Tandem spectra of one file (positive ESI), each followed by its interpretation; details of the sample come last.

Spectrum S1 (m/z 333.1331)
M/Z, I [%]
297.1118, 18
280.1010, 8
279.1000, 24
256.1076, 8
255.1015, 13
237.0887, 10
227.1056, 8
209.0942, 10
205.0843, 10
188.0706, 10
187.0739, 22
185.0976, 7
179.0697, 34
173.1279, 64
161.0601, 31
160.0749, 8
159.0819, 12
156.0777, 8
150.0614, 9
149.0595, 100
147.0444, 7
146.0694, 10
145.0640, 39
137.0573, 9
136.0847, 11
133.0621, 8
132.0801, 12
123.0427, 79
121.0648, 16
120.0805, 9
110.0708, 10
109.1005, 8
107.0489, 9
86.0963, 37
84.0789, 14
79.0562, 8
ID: Losses from the precursor: 2 H2O to 297.1118, 3 H2O to 279.1000, C6H10O4 to 187.0739. By mass alone: 132.0801 C9H10N+, 121.0648 C8H9O+, 120.0805 C8H10N+, 109.1005 C8H13+, 107.0489 C7H7O+, 86.0963 C5H12N+. It comes off at 4.0 min.

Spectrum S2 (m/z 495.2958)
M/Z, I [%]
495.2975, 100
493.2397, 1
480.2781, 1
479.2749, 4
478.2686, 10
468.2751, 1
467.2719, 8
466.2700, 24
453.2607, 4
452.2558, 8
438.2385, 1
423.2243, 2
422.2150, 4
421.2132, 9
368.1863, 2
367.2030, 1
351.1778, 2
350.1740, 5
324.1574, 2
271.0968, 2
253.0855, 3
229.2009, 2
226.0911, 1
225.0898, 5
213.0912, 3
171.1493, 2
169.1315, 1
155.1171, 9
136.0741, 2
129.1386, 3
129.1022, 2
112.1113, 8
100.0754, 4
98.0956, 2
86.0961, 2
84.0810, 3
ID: Likely formula C28H38N4O4 ([M+H]+, ion C28H39N4O4+). Confidence 0.76. It comes off at 3.8 min.
Peaks:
- 495.2975: C28H39N4O4+ (precursor)
- 478.2686: C28H36N3O4+ (NH3 lost)
- 466.2700: C27H36N3O4+ (CH3N lost)
- 438.2385: C25H32N3O4+ (C3H7N lost)
- 423.2243: C25H31N2O4+ (C3H8N2 lost)
- 350.1740: C22H24NO3+
- 324.1574: C20H22NO3+
- 253.0855: C16H13O3+
- 229.2009: C11H25N4O+
- 225.0898: C15H13O2+
- 213.0912: C14H13O2+
- 171.1493: C9H19N2O+
- 155.1171: C8H15N2O+
- 129.1386: C7H17N2+
- 129.1022: C6H13N2O+
- 112.1113: C7H14N+
- 100.0754: C5H10NO+
- 98.0956: C6H12N+
- 86.0961: C5H12N+
- 84.0810: C5H10N+
Possible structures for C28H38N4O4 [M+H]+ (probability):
- O=C1CC2NCCCNCCCCN(CCCN1)C(=O)CCc1ccc(O)c(c1)Oc1ccc2cc1 (in silico) (0.17)
- not listed (0.83)

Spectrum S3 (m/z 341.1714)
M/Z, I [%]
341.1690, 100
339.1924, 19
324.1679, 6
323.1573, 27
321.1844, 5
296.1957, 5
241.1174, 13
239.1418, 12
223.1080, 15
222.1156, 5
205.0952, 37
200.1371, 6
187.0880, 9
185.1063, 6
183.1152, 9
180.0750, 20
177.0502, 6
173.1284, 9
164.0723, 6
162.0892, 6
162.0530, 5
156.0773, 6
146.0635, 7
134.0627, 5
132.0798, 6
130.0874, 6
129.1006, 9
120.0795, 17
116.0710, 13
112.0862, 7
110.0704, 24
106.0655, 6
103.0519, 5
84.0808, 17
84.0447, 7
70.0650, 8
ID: By mass alone: 132.0798 C9H10N+, 120.0795 C8H10N+, 116.0710 C5H10NO2+, 110.0704 C5H8N3+, 106.0655 C7H8N+, 84.0808 C5H10N+, 84.0447 C4H6NO+, 70.0650 C4H8N+. It comes off at 3.7 min.

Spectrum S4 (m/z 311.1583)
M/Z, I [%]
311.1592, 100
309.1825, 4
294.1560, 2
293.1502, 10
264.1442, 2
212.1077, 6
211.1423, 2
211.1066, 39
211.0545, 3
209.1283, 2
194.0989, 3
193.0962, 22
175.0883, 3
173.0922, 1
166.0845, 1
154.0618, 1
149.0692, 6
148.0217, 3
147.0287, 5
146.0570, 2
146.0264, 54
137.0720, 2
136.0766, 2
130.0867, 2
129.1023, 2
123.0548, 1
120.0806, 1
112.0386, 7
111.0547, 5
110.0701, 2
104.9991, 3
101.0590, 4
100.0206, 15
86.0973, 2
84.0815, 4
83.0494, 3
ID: By mass alone: 112.0386 C5H6NO2+, 111.0547 C5H7N2O+. It comes off at 3.7 min.

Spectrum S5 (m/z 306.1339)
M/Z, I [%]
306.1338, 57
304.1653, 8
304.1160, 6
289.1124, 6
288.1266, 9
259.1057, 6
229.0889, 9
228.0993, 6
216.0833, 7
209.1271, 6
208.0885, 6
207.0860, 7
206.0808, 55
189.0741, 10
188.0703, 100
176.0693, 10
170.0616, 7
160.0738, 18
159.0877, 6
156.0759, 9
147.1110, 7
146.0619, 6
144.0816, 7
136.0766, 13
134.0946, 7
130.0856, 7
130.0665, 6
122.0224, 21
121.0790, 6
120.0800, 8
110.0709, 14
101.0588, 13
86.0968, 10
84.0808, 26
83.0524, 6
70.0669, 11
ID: Likely formula C16H19NO5 ([M+H]+, ion C16H20NO5+). Confidence 0.77. It comes off at 3.5 min.
Peaks:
- 306.1338: C16H20NO5+ (precursor)
- 206.0808: C11H12NO3+
- 188.0703: C11H10NO2+
- 176.0693: C10H10NO2+
- 130.0856: C6H12NO2+
- 122.0224: C6H4NO2+
- 120.0800: C8H10N+
- 101.0588: C5H9O2+
- 86.0968: C5H12N+
- 84.0808: C5H10N+

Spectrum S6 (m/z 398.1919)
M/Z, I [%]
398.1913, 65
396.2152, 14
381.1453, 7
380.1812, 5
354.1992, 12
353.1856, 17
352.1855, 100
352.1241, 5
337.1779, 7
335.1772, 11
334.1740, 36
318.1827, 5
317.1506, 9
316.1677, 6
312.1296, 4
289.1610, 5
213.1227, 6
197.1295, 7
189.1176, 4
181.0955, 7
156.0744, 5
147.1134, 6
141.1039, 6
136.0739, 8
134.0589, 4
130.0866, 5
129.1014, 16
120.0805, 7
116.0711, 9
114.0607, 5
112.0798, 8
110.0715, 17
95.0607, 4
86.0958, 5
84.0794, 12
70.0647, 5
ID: Losses from the precursor: CO2 to 354.1992, CH2O2 to 352.1855, CH2O2 + H2O to 334.1740. By mass alone: 120.0805 C8H10N+, 116.0711 C5H10NO2+, 86.0958 C5H12N+, 84.0794 C5H10N+. It comes off at 3.7 min.

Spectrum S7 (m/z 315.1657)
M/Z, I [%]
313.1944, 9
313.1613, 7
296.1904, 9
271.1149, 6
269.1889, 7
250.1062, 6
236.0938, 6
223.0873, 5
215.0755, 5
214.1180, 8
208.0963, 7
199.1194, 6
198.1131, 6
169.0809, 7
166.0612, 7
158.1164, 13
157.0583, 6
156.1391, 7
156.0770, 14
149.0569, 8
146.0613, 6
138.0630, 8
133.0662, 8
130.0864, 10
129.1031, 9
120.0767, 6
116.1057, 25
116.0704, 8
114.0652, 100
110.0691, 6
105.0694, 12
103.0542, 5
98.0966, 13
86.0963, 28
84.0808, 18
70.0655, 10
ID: Ranked ion formulas (unconfirmed): C13H23N4O5+ (80% of fragment height). The first would be C13H22N4O5 as [M+H]+. Under C13H23N4O5+: assigned ions: 215.0755 C7H11N4O4+, 214.1180 C9H16N3O3+, 208.0963 C11H14NO3+, 169.0809 C4H13N2O5+, 166.0612 C7H8N3O2+, 158.1164 C8H16NO2+, 130.0864 C6H12NO2+, 120.0767 C3H10N3O2+, 116.1057 C6H14NO+, 114.0652 C4H8N3O+, 105.0694 C8H9+, 103.0542 C8H7+, 98.0966 C6H12N+, 86.0963 C5H12N+, 84.0808 C5H10N+, 70.0655 C4H8N+. It comes off at 3.9 min.

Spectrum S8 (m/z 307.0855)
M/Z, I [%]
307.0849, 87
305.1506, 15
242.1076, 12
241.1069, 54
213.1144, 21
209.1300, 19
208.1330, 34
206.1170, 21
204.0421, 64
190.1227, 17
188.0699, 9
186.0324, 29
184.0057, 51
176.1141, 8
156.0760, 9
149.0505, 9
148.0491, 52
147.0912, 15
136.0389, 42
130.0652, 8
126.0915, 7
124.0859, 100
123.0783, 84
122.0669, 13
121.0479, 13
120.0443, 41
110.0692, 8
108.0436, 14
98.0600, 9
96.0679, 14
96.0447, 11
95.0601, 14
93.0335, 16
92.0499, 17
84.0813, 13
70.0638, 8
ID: [M+H]+ of C13H14N4O3S; best candidate, uncertain: Cc1cc(C)nc(NS(=O)(=O)c2ccc(NC=O)cc2)n1. Confidence 0.69. It comes off at 3.9 min.
Peaks:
- 307.0849: C13H15N4O3S+ (precursor)
- 241.1069: C13H13N4O+ (H2O2S lost)
- 188.0699: C11H10NO2+
- 186.0324: C6H8N3O2S+
- 184.0057: C7H6NO3S+
- 156.0760: C6H10N3O2+
- 148.0491: C7H6N3O+
- 147.0912: C9H11N2+
- 136.0389: C7H6NO2+
- 130.0652: C9H8N+
- 124.0859: C6H10N3+
- 123.0783: C6H9N3+•
- 120.0443: C7H6NO+
- 108.0436: C6H6NO+
- 98.0600: C5H8NO+
- 96.0447: C5H6NO+
- 95.0601: C5H7N2+
- 93.0335: C6H5O+
- 92.0499: C6H6N+
- 84.0813: C5H10N+
- 70.0638: C4H8N+
Possible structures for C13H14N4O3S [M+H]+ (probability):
- Cc1cc(C)nc(NS(=O)(=O)c2ccc(NC=O)cc2)n1 (0.69)
- not listed (0.31)

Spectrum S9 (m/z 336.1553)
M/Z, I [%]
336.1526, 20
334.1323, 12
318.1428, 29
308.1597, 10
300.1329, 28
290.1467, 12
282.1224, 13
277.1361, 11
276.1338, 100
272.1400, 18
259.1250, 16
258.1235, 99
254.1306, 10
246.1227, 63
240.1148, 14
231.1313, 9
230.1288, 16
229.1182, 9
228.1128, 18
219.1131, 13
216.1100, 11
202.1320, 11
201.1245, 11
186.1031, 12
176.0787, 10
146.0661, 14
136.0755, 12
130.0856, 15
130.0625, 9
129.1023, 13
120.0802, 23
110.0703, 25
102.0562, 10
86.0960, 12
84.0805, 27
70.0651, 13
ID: Likely formula C16H21N3O5 ([M+H]+, ion C16H22N3O5+). Confidence 0.84. It comes off at 3.5 min.
Peaks:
- 336.1526: C16H22N3O5+ (precursor)
- 318.1428: C16H20N3O4+ (H2O lost)
- 308.1597: C15H22N3O4+ (CO lost)
- 300.1329: C16H18N3O3+ (2 H2O lost)
- 282.1224: C16H16N3O2+ (3 H2O lost)
- 276.1338: C14H18N3O3+ (C2H4O2 lost)
- 258.1235: C14H16N3O2+ (C2H6O3 lost)
- 246.1227: C13H16N3O2+ (C3H6O3 lost)
- 230.1288: C13H16N3O+
- 229.1182: C10H17N2O4+
- 228.1128: C13H14N3O+
- 219.1131: C12H15N2O2+
- 202.1320: C12H16N3+
- 201.1245: C12H15N3+•
- 186.1031: C13H14O+•
- 136.0755: C8H10NO+
- 130.0856: C6H12NO2+
- 129.1023: C6H13N2O+
- 120.0802: C8H10N+
- 110.0703: C5H8N3+
- 86.0960: C5H12N+
- 84.0805: C5H10N+
- 70.0651: C4H8N+

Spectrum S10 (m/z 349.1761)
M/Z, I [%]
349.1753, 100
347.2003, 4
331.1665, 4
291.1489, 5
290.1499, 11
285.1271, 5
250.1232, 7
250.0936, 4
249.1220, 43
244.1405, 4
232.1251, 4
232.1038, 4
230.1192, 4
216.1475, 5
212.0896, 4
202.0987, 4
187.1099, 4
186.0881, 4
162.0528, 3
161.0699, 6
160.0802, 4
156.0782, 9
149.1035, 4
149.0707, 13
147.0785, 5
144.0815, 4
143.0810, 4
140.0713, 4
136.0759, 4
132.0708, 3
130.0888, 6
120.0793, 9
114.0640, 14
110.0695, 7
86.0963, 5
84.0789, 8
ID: Best ion formula, uncertain: C18H25N2O5+. Confidence 0.52. It comes off at 3.9 min.
Peaks:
- 349.1753: C18H25N2O5+ (precursor)
- 290.1499: C17H22O4+•
- 249.1220: C13H17N2O3+
- 212.0896: C10H14NO4+
- 187.1099: C13H15O+
- 161.0699: C9H9N2O+
- 149.0707: C8H9N2O+
- 143.0810: C6H11N2O2+
- 136.0759: C8H10NO+
- 120.0793: C8H10N+
- 86.0963: C5H12N+

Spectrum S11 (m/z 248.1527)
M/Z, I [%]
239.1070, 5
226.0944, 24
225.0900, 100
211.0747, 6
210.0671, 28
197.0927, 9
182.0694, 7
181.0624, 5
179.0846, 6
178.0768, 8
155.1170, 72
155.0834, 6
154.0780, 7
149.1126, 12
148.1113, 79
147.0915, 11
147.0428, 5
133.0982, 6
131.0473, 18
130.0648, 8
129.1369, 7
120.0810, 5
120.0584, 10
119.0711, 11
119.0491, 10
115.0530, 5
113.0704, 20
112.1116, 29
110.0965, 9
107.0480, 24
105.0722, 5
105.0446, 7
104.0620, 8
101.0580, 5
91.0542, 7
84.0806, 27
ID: By mass alone: 113.0704 C5H9N2O+, 112.1116 C7H14N+, 110.0965 C7H12N+, 84.0806 C5H10N+. It comes off at 3.8 min.

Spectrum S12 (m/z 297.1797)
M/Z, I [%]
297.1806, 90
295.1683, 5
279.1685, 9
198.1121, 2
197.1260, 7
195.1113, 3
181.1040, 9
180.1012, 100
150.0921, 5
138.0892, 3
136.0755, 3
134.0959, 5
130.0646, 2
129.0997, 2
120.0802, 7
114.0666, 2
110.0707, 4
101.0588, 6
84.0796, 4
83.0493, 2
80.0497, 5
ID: Best ion formula, uncertain: C15H25N2O4+. A better scan would help confirm this. Confidence 0.89. It comes off at 3.8 min.
Peaks:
- 297.1806: C15H25N2O4+ (precursor)
- 279.1685: C15H23N2O3+ (H2O lost)
- 180.1012: C10H14NO2+
- 134.0959: C9H12N+
- 120.0802: C8H10N+
- 101.0588: C5H9O2+
- 84.0796: C5H10N+
- 80.0497: C5H6N+

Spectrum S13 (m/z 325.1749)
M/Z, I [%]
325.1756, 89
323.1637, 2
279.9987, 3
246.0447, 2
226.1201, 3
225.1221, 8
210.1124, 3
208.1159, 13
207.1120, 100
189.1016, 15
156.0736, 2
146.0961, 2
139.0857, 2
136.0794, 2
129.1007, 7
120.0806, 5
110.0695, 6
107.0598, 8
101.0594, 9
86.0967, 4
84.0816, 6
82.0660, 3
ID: Likely formula C16H24N2O5 ([M+H]+, ion C16H25N2O5+). A better scan would help confirm this. Confidence 0.74. It comes off at 3.6 min.
Peaks:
- 325.1756: C16H25N2O5+ (precursor)
- 225.1221: C11H17N2O3+
- 207.1120: C11H15N2O2+
- 189.1016: C11H13N2O+
- 129.1007: C6H13N2O+
- 120.0806: C8H10N+
- 107.0598: C6H7N2+
- 101.0594: C5H9O2+

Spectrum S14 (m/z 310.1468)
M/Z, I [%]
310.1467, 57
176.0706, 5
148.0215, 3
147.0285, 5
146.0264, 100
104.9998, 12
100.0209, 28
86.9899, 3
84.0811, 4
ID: Likely formula C16H23NO3S ([M+H]+, ion C16H24NO3S+). A better scan would help confirm this. Confidence 0.70. It comes off at 3.6 min.
Peaks:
- 310.1467: C16H24NO3S+ (precursor)
- 176.0706: C10H10NO2+
- 146.0264: C5H8NO2S+
- 104.9998: C3H5O2S+
- 100.0209: C4H6NS+
Possible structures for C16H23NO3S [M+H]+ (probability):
- CCC(C)(C)c1ccc(OCC2NC(C(=O)O)CS2)cc1 (0.21)
- Cc1ccc(C(C)(C)C)c(OCC2NC(C(=O)O)CS2)c1 (0.04)
- not listed (0.75)

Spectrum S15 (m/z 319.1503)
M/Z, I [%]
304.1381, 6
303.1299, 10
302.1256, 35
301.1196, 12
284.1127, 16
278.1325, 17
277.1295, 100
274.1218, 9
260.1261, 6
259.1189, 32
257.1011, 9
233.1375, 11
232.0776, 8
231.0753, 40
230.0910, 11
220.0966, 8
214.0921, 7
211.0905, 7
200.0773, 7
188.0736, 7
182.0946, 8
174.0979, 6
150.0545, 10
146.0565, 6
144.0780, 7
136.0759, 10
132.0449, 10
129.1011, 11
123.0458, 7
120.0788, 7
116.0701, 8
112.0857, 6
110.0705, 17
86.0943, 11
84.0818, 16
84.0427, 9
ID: Losses from the precursor: H2O + NH3 to 284.1127. By mass alone: 136.0759 C8H10NO+, 116.0701 C5H10NO2+, 112.0857 C5H10N3+, 110.0705 C5H8N3+. It comes off at 3.6 min.

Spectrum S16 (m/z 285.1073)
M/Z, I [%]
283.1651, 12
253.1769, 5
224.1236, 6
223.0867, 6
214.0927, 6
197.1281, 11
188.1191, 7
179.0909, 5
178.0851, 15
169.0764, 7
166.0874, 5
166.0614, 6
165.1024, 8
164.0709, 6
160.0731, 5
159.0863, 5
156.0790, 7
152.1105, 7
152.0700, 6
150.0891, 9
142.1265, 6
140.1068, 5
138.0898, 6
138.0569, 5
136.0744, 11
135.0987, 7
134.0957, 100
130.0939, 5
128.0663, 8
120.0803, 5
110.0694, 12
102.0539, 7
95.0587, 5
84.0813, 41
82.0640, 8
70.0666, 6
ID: By mass alone: 140.1068 C8H14NO+, 120.0803 C8H10N+, 102.0539 C4H8NO2+, 84.0813 C5H10N+, 82.0640 C5H8N+. Ranked ion formulas (unconfirmed): C12H17N2O6+ (62% of fragment height). It comes off at 3.6 min.

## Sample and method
Species: Rattus norvegicus
MS platform: impact
This injection: material: cecal content; method: C18 reversed-phase UHPLC, positive mode, Bruker maXis Impact
